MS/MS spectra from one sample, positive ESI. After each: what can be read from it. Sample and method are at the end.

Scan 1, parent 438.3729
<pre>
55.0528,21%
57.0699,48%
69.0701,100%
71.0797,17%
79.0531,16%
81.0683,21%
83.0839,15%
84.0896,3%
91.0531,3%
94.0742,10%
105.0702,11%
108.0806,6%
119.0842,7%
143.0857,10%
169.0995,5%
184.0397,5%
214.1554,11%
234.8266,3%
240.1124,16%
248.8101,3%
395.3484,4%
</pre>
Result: Best ion formula, uncertain: C30H48NO+. This scan alone may not settle the call. Elutes at 774 s.
Assigned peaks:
  m/z 57.0699 C4H9+
  m/z 69.0701 C5H9+
  m/z 105.0702 C8H9+
  m/z 108.0806 C7H10N+
  m/z 143.0857 C11H11+

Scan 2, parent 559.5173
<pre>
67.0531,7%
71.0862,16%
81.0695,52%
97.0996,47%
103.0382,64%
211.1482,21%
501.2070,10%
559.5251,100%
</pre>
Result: Low-mass fragments fit 103.0382 C4H7O3+, 81.0695 C6H9+, 71.0862 C5H11+. Elutes at 771 s.

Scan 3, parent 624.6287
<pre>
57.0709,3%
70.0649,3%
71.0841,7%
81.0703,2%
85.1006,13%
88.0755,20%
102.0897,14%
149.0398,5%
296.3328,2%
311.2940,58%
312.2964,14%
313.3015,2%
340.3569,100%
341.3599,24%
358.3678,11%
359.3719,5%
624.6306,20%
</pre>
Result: Likely 2-[2-hydroxyethyl(octadecyl)amino]ethyl octadecanoate, CCCCCCCCCCCCCCCCCCN(CCO)CCOC(=O)CCCCCCCCCCCCCCCCC or a close isomer (C40H81NO3, [M+H]+). Likely class: Fatty Acyls. Elutes at 773 s.
Assigned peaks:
  m/z 85.1006 C6H13+
  m/z 88.0755 C4H10NO+
  m/z 311.2940 C20H39O2+
  m/z 340.3569 C22H46NO+
  m/z 358.3678 C22H48NO2+
  m/z 624.6306 C40H82NO3+ (precursor)
Possible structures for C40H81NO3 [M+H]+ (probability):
  2-[2-hydroxyethyl(octadecyl)amino]ethyl octadecanoate, CCCCCCCCCCCCCCCCCCN(CCO)CCOC(=O)CCCCCCCCCCCCCCCCC 70%
  not listed 30%

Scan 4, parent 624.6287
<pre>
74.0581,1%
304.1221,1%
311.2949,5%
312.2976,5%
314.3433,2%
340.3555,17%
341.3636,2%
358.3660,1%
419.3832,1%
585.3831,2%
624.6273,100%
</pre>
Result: Tentatively 2-[2-hydroxyethyl(octadecyl)amino]ethyl octadecanoate, CCCCCCCCCCCCCCCCCCN(CCO)CCOC(=O)CCCCCCCCCCCCCCCCC or a related isomer (C40H81NO3, [M+H]+). Likely class: Fatty Acyls. Elutes at 773 s.
Assigned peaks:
  m/z 311.2949 C20H39O2+
  m/z 314.3433 C20H44NO+
  m/z 340.3555 C22H46NO+
  m/z 358.3660 C22H48NO2+
  m/z 624.6273 C40H82NO3+ (precursor)
Possible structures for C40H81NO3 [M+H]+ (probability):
  2-[2-hydroxyethyl(octadecyl)amino]ethyl octadecanoate, CCCCCCCCCCCCCCCCCCN(CCO)CCOC(=O)CCCCCCCCCCCCCCCCC 68%
  not listed 32%

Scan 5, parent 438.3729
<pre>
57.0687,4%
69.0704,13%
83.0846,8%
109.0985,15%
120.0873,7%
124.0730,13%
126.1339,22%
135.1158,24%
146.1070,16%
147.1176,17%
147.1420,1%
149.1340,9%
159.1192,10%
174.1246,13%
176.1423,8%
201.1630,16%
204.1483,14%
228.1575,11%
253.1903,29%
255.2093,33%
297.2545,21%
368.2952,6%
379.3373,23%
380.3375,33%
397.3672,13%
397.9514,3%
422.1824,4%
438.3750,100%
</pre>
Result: Best ion formula, uncertain: C30H48NO+. This scan alone may not settle the call. Elutes at 774 s.

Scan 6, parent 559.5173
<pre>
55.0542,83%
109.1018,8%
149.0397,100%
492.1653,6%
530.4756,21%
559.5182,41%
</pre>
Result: Ion formula C34H68N2NaO2+; adduct and structure open. Likely class: Fatty Acyls. This ion alone may not settle the call. Elutes at 776 s.
Assigned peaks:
  m/z 55.0542 C4H7+
  m/z 109.1018 C8H13+
  m/z 559.5182 C34H68N2NaO2+ (precursor)

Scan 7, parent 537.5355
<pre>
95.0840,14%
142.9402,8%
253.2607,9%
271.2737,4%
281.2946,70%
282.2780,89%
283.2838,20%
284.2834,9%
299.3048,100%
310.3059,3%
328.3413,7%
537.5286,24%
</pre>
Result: Tentatively N-[2-(hexadecanoylamino)ethyl]hexadecanamide, CCCCCCCCCCCCCCCC(=O)NCCNC(=O)CCCCCCCCCCCCCCC or a related isomer (C34H68N2O2, [M+H]+). Likely class: Fatty Acyls. Elutes at 771 s.
Assigned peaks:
  m/z 281.2946 C18H37N2+
  m/z 282.2780 C18H36NO+
  m/z 299.3048 C18H39N2O+
Possible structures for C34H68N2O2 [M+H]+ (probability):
  N-[2-(hexadecanoylamino)ethyl]hexadecanamide, CCCCCCCCCCCCCCCC(=O)NCCNC(=O)CCCCCCCCCCCCCCC 65%
  not listed 35%

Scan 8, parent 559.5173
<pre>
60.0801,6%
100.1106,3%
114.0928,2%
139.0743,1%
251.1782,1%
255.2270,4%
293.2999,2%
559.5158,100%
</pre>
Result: Best ion formula, uncertain: C34H68N2NaO2+. This ion alone may not settle the call. Elutes at 771 s.

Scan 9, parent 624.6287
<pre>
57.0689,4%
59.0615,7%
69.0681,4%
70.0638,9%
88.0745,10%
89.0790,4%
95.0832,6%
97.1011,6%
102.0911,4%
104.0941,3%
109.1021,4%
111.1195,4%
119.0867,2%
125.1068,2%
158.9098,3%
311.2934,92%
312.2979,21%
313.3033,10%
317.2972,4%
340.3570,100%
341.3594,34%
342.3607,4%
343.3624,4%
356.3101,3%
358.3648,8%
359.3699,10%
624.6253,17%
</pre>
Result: Ion formula C40H82NO3+; adduct and structure open. This scan alone may not settle the call. Elutes at 772 s.
Assigned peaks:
  m/z 97.1011 C7H13+
  m/z 102.0911 C5H12NO+
  m/z 311.2934 C20H39O2+
  m/z 340.3570 C22H46NO+
  m/z 624.6253 C40H82NO3+ (precursor)
Possible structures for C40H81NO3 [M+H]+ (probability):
  2-[2-hydroxyethyl(octadecyl)amino]ethyl octadecanoate, CCCCCCCCCCCCCCCCCCN(CCO)CCOC(=O)CCCCCCCCCCCCCCCCC 24%
  not listed 76%

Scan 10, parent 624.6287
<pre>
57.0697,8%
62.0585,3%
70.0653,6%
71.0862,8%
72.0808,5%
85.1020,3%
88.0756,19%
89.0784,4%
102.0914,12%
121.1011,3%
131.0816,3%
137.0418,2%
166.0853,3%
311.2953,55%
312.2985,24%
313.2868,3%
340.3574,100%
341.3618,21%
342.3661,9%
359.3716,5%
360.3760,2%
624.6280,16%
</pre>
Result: Tentatively 2-[2-hydroxyethyl(octadecyl)amino]ethyl octadecanoate, CCCCCCCCCCCCCCCCCCN(CCO)CCOC(=O)CCCCCCCCCCCCCCCCC or a related isomer (C40H81NO3, [M+H]+). Likely class: Fatty Acyls. Elutes at 771 s.
Assigned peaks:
  m/z 57.0697 C4H9+
  m/z 70.0653 C4H8N+
  m/z 71.0862 C5H11+
  m/z 72.0808 C4H10N+
  m/z 88.0756 C4H10NO+
  m/z 102.0914 C5H12NO+
  m/z 311.2953 C20H39O2+
  m/z 340.3574 C22H46NO+
  m/z 624.6280 C40H82NO3+ (precursor)
Possible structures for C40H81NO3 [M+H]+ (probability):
  2-[2-hydroxyethyl(octadecyl)amino]ethyl octadecanoate, CCCCCCCCCCCCCCCCCCN(CCO)CCOC(=O)CCCCCCCCCCCCCCCCC 69%
  not listed 31%

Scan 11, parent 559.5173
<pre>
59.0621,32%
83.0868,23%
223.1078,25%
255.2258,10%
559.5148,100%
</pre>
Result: Best ion formula, uncertain: C34H68N2NaO2+. This ion alone may not settle the call. Elutes at 772 s.

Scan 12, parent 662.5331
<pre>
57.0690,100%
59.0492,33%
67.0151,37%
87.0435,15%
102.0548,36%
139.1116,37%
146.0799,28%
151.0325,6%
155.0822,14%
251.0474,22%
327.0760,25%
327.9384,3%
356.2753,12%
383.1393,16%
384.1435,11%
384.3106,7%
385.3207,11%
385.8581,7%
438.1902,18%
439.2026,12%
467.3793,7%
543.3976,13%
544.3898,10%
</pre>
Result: Low-mass fragments fit 102.0548 C4H8NO2+, 87.0435 C4H7O2+, 59.0492 C3H7O+, 57.0690 C4H9+. Elutes at 773 s.

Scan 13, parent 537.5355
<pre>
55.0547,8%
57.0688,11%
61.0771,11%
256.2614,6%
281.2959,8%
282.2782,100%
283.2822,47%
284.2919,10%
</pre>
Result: Best ion formula, uncertain: C34H69N2O2+. Likely class: Fatty Acyls. This scan alone may not settle the call. Elutes at 771 s.
Assigned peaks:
  m/z 55.0547 C4H7+
  m/z 281.2959 C18H37N2+
  m/z 282.2782 C18H36NO+

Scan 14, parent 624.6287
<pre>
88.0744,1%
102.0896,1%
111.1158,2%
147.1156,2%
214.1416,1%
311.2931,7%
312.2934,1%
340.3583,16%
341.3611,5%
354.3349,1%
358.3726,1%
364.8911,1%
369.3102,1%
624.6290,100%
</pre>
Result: Ion formula C40H82NO3+; adduct and structure open. This scan alone may not settle the call. Elutes at 771 s.
Assigned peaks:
  m/z 111.1158 C8H15+
  m/z 311.2931 C20H39O2+
  m/z 340.3583 C22H46NO+
  m/z 354.3349 C22H44NO2+
  m/z 624.6290 C40H82NO3+ (precursor)
Possible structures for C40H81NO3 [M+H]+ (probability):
  2-[2-hydroxyethyl(octadecyl)amino]ethyl octadecanoate, CCCCCCCCCCCCCCCCCCN(CCO)CCOC(=O)CCCCCCCCCCCCCCCCC 24%
  not listed 76%

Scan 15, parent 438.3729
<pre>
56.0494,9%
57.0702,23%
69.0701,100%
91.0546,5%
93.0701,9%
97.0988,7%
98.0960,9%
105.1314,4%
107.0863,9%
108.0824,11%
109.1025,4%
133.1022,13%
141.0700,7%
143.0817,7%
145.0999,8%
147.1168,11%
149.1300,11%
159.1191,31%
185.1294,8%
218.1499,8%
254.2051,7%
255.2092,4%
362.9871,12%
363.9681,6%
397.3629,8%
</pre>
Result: Best ion formula, uncertain: C30H48NO+. This scan alone may not settle the call. Elutes at 774 s.
Assigned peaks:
  m/z 56.0494 C3H6N+
  m/z 57.0702 C4H9+
  m/z 69.0701 C5H9+
  m/z 91.0546 C7H7+
  m/z 93.0701 C7H9+
  m/z 98.0960 C6H12N+
  m/z 107.0863 C8H11+
  m/z 141.0700 C11H9+
  m/z 147.1168 C11H15+
  m/z 255.2092 C19H27+ (C11H21NO lost)

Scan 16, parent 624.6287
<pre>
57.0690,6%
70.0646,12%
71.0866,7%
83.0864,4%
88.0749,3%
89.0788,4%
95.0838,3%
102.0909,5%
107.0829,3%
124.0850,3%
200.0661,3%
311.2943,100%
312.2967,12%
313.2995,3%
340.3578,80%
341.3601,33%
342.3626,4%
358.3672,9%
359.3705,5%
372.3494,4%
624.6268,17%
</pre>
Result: Likely 2-[2-hydroxyethyl(octadecyl)amino]ethyl octadecanoate, CCCCCCCCCCCCCCCCCCN(CCO)CCOC(=O)CCCCCCCCCCCCCCCCC or a close isomer (C40H81NO3, [M+H]+). Likely class: Fatty Acyls. Elutes at 774 s.
Assigned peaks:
  m/z 57.0690 C4H9+
  m/z 70.0646 C4H8N+
  m/z 83.0864 C6H11+
  m/z 102.0909 C5H12NO+
  m/z 311.2943 C20H39O2+
  m/z 340.3578 C22H46NO+
  m/z 358.3672 C22H48NO2+
  m/z 624.6268 C40H82NO3+ (precursor)
Possible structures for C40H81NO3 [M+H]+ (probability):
  2-[2-hydroxyethyl(octadecyl)amino]ethyl octadecanoate, CCCCCCCCCCCCCCCCCCN(CCO)CCOC(=O)CCCCCCCCCCCCCCCCC 70%
  not listed 30%

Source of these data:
Sample origin: Tunicata
Mass spectrometer: 6545 Q-TOF LC/MS
Preparation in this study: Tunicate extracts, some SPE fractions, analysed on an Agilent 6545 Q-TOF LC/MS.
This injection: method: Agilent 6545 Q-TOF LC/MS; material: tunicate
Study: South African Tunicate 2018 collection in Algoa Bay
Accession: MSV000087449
